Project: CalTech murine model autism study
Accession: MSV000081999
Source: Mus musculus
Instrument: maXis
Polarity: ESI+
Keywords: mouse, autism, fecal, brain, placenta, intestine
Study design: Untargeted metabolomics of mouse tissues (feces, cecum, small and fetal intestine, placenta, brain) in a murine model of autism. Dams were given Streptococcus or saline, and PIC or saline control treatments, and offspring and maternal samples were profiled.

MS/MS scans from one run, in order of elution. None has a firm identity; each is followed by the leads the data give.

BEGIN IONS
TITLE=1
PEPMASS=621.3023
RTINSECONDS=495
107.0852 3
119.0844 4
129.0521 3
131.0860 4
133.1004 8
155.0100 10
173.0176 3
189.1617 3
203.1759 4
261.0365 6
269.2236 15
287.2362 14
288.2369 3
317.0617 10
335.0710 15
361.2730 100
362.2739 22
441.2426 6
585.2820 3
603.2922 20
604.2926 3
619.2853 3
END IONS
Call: Mass differences fit H2O to 603.2922. Likely the lipid LPI 20:4 (C29H49O12P, [M+H]+).

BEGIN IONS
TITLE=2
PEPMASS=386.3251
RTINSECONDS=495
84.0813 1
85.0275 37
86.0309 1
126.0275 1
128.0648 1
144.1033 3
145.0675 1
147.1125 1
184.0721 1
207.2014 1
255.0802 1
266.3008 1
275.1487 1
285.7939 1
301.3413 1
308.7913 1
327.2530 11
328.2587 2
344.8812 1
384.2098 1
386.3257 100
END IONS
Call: Mass differences fit C3H9N to 327.2530. Tentative composition C22H44NO4+. This scan alone may not settle the call.

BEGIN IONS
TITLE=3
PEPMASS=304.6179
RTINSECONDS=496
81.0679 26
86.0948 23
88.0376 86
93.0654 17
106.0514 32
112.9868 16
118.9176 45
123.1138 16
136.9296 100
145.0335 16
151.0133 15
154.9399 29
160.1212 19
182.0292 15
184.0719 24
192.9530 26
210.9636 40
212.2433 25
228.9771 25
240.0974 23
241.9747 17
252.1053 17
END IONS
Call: Low-mass fragments fit 88.0376 C3H6NO2+, 86.0948 C5H12N+. No formula scored well. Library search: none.

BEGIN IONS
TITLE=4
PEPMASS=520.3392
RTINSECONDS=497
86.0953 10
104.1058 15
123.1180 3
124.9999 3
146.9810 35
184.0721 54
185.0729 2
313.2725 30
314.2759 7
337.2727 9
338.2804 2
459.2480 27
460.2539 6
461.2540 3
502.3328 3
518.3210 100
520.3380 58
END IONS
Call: The ion is C26H51NO7P+.

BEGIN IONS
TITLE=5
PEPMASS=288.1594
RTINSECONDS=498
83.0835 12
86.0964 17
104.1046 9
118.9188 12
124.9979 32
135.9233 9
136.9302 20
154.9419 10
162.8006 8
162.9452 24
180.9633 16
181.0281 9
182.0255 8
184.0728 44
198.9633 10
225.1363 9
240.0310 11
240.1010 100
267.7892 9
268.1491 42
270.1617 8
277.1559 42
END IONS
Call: Low-mass fragments fit 86.0964 C5H12N+. No formula scored well. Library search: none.

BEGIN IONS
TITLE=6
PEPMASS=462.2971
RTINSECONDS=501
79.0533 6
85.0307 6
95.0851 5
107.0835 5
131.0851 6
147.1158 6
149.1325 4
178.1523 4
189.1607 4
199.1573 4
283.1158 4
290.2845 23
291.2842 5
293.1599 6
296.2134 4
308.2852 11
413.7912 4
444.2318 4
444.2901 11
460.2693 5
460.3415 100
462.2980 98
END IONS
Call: Tentative composition C23H45NO6P+. This scan alone may not settle the call.

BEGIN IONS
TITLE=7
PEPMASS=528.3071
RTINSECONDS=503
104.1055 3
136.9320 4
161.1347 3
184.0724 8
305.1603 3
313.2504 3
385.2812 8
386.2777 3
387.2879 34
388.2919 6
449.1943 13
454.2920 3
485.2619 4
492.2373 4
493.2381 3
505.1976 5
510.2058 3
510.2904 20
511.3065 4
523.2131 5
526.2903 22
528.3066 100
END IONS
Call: Mass differences fit C2H8NO4P to 387.2879. Tentative composition C27H47NO7P+.

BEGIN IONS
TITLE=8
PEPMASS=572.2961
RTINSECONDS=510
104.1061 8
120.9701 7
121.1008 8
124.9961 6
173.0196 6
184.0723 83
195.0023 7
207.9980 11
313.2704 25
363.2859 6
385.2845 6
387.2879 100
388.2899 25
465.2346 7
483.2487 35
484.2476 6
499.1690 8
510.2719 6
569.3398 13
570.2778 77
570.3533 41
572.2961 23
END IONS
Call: Likely the lipid LPS 22:5 (C28H46NO9P, [M+H]+).

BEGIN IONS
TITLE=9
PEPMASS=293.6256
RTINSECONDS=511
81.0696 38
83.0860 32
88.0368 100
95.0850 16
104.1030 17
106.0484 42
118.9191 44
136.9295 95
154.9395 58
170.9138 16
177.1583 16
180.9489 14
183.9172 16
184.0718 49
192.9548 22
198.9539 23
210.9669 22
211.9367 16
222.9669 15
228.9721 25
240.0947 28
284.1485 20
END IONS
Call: Low-mass fragments fit 83.0860 C6H11+, 81.0696 C6H9+. No formula scored well. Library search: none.

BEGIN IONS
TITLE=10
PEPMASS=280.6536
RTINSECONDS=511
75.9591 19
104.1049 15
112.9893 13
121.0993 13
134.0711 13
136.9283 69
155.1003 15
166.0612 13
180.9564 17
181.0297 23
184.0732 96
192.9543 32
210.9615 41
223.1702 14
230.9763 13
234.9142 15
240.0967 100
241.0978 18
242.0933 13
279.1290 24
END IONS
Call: Reads as inorganic or metal-containing ion. This scan alone may not settle the call.

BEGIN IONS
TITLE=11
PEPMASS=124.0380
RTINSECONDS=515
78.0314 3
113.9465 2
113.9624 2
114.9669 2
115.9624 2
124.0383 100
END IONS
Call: Mass differences fit CH2O2 to 78.0314. Tentative composition C6H6NO2+. This scan alone may not settle the call.

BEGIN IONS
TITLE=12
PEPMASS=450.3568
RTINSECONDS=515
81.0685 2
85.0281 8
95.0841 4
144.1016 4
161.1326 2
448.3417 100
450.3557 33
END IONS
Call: Tentative composition C27H48NO4+.

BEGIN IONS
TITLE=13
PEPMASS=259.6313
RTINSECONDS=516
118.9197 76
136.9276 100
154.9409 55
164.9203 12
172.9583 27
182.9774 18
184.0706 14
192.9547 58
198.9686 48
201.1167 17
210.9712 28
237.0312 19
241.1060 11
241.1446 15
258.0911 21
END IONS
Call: Reads as inorganic or metal-containing ion. This scan alone may not settle the call.

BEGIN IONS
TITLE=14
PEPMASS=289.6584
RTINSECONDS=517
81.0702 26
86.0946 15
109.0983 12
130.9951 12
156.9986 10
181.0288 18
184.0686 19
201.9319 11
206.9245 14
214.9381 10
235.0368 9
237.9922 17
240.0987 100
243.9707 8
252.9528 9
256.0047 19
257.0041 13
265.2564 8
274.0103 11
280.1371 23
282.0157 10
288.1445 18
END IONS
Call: Low-mass fragments fit 86.0946 C5H12N+, 81.0702 C6H9+. Often a marker: 86.0946 (leucine or isoleucine immonium); isomers are possible. No formula scored well. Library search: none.

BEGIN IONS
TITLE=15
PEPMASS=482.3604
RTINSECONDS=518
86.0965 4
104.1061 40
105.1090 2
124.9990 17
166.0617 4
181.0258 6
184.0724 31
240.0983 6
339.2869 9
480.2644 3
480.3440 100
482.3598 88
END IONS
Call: The ion is C24H53NO6P+.

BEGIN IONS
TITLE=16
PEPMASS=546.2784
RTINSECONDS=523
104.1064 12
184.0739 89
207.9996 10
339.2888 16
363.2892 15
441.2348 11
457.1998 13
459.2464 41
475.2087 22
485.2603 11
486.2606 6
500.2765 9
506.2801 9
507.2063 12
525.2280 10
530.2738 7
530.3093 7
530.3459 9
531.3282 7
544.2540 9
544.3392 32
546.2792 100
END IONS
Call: Tentative composition C24H46NNaO9P+.

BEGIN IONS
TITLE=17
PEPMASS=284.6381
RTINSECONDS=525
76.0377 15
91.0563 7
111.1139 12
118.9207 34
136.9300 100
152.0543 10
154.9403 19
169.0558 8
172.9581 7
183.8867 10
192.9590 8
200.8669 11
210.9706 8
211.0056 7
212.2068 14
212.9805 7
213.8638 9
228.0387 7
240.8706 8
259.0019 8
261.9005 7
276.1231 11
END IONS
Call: Reads as inorganic or metal-containing ion. This scan alone may not settle the call.

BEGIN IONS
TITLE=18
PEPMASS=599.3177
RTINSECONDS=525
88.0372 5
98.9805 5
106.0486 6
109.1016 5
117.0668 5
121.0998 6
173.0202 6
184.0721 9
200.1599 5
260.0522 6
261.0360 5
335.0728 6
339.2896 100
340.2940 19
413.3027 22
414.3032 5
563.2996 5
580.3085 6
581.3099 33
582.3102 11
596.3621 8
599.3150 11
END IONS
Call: Likely the lipid LPI 18:1 (C27H51O12P, [M+H]+).

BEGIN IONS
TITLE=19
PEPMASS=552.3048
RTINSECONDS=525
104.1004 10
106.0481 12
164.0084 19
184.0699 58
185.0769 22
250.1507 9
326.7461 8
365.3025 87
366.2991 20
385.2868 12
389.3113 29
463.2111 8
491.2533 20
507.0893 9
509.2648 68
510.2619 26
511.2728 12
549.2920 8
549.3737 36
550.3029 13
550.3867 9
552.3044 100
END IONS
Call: Likely the lipid LPE 22:4 (C27H48NO7P, [M+Na]+). This scan alone may not settle the call.

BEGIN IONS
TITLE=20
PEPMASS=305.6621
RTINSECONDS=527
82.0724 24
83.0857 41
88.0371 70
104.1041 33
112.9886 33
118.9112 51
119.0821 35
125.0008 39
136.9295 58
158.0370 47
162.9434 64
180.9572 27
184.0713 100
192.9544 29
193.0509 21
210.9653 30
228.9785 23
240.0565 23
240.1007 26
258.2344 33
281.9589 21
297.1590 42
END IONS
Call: Low-mass fragments fit 83.0857 C6H11+. No formula scored well. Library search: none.

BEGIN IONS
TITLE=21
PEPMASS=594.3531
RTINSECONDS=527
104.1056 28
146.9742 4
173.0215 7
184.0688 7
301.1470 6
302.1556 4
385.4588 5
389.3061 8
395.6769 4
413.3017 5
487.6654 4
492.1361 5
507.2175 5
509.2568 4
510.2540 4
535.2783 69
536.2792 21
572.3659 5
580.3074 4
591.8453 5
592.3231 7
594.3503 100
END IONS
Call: Mass differences fit C3H9N to 535.2783. A weak lead: LPC 22:4, C30H54NO7P, [M+Na]+.

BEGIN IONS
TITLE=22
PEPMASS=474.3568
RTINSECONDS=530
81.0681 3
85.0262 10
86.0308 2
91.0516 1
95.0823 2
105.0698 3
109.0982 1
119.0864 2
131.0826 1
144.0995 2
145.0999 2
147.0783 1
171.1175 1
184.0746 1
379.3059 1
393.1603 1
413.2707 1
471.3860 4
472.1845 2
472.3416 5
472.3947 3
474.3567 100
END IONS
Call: Tentative composition C29H48NO4+.
